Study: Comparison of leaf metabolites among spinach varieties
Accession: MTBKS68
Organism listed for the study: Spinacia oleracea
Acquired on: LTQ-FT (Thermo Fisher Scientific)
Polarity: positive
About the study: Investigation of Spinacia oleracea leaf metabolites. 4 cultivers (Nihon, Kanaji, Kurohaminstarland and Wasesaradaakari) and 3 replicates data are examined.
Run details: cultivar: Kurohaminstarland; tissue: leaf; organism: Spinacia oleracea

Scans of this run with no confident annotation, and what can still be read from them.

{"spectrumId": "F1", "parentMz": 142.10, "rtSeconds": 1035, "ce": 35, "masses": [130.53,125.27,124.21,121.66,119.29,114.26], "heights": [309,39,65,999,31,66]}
Best ion formula, uncertain: C6H12N3O+. The call may need more than this one scan.

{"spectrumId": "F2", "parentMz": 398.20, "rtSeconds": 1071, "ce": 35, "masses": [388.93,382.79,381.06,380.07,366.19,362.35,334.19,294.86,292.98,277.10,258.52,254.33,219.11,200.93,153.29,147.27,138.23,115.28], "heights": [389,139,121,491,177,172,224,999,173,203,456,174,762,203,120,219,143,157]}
Best ion formula, uncertain: C16H32NO10+. The call may need more than this one scan.

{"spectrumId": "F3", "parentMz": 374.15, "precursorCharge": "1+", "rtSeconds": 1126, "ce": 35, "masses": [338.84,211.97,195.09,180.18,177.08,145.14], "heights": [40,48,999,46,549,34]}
Best ion formula, uncertain: C16H24NO9+. The call may need more than this one scan.

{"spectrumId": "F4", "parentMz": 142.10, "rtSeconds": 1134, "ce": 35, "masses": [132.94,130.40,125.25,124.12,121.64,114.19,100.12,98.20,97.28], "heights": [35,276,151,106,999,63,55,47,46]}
Best ion formula, uncertain: C6H12N3O+. The call may need more than this one scan.

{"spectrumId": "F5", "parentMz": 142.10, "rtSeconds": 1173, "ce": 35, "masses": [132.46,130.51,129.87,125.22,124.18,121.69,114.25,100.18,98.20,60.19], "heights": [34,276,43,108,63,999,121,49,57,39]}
Best ion formula, uncertain: C6H12N3O+. The call may need more than this one scan.

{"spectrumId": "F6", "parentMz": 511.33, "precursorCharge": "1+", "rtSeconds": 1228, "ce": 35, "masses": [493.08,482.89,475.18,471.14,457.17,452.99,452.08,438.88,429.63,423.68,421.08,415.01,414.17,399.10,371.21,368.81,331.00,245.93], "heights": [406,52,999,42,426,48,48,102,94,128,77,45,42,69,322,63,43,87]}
Best ion formula, uncertain: C26H48NaO8+. The call may need more than this one scan.

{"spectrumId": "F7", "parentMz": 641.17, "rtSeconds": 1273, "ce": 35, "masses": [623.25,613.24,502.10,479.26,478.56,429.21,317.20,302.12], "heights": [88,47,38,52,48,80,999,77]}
Best ion formula, uncertain: C28H33O17+. The call may need more than this one scan.

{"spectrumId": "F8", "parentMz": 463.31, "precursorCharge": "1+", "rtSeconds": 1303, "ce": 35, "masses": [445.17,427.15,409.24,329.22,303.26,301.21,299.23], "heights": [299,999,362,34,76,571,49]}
Best ion formula, uncertain: C27H43O6+. The call may need more than this one scan.

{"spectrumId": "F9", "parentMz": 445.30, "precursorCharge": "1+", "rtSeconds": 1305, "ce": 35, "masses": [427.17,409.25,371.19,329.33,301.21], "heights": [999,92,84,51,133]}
Best ion formula, uncertain: C27H41O5+. The call may need more than this one scan.

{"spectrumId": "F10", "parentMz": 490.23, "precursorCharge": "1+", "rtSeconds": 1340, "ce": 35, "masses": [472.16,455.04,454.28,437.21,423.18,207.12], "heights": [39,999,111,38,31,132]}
Best ion formula, uncertain: C22H36NO11+. The call may need more than this one scan.

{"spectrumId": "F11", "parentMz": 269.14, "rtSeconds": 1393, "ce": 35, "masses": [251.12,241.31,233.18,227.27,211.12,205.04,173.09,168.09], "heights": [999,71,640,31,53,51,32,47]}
Best ion formula, uncertain: C14H21O5+. The call may need more than this one scan.

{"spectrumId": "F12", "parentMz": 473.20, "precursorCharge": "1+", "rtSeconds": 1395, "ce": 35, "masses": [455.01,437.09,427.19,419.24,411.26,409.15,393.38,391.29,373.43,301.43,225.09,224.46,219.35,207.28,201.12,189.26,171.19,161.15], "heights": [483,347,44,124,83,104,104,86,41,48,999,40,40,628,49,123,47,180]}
Best ion formula, uncertain: C22H33O11+. The call may need more than this one scan.

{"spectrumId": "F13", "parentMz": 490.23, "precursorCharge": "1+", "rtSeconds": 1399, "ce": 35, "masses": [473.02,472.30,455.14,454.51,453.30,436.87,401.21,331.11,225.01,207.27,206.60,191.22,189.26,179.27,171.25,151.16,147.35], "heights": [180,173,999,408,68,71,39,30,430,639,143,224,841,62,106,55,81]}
Best ion formula, uncertain: C22H36NO11+. The call may need more than this one scan.

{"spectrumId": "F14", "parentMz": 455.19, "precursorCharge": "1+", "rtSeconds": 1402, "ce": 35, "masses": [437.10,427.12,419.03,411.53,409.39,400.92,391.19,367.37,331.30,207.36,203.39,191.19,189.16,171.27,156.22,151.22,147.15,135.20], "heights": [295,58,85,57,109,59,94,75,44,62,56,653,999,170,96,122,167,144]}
Best ion formula, uncertain: C22H31O10+. The call may need more than this one scan.

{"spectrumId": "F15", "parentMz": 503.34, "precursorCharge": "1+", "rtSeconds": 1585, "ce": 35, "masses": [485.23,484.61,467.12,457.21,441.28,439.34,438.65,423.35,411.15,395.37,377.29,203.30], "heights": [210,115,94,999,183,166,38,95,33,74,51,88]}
Best ion formula, uncertain: C30H47O6+. The call may need more than this one scan.

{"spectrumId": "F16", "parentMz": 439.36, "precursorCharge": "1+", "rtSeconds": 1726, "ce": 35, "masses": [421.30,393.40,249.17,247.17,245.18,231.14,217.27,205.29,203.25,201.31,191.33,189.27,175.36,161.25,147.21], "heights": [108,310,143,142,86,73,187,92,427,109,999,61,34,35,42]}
Best ion formula, uncertain: C30H47O2+. The call may need more than this one scan.

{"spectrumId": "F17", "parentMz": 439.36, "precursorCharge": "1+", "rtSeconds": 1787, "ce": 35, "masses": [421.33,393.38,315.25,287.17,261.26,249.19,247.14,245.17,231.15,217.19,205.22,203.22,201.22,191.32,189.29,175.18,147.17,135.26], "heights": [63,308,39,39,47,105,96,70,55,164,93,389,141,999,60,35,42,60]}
Best ion formula, uncertain: C30H47O2+. The call may need more than this one scan.

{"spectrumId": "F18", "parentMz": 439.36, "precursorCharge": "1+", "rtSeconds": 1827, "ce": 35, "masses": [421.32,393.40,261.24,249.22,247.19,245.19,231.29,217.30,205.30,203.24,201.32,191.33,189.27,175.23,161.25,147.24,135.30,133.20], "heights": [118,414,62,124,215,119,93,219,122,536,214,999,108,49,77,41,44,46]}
Best ion formula, uncertain: C30H47O2+. The call may need more than this one scan.

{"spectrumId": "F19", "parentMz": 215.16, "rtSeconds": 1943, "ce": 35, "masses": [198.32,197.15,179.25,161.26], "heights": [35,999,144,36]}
Best ion formula, uncertain: C12H23O3+. The call may need more than this one scan.

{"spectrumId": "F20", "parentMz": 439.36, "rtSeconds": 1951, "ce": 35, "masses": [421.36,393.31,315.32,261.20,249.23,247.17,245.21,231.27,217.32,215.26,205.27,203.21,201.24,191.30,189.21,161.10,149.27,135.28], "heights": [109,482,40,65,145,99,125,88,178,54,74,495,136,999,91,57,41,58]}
Best ion formula, uncertain: C30H47O2+. The call may need more than this one scan.

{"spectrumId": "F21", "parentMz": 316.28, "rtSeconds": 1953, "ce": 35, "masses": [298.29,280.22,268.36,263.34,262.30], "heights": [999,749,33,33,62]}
Best ion formula, uncertain: C18H38NO3+. The call may need more than this one scan.

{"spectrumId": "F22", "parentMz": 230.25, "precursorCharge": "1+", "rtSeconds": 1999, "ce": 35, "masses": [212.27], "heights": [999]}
Best ion formula, uncertain: C14H32NO+. The call may need more than this one scan.

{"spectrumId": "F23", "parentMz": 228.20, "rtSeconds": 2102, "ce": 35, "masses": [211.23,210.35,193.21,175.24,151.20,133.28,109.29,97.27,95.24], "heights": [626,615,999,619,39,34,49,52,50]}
Best ion formula, uncertain: C13H26NO2+. The call may need more than this one scan.

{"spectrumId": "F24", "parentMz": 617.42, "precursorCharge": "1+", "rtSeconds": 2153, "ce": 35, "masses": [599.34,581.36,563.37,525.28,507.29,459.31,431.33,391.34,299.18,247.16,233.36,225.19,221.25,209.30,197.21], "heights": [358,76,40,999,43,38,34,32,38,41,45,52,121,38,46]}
Best ion formula, uncertain: C40H57O5+. The call may need more than this one scan.

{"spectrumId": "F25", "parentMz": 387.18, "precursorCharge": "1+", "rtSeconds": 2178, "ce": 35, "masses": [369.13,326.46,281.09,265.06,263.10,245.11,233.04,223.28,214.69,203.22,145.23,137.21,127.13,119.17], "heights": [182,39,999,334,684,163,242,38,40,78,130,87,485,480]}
Best ion formula, uncertain: C22H27O6+. The call may need more than this one scan.
